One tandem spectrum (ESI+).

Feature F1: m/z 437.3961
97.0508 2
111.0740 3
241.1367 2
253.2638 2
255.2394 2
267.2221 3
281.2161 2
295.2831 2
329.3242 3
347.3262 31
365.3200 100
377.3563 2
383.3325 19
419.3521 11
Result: Tentative composition C28H53O3+. This scan alone may not settle the call. Much of the strong signal is not assigned to this ion. Eluted at 2181 s.

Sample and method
Species: Homo sapiens
MS platform: LTQ Orbitrap Velos
Material: Calu-3 2B4 cells
Treatment: MERS-CoV expressing RFP infection
Method: lipidomics, positive mode
Time: 12 hours
Study: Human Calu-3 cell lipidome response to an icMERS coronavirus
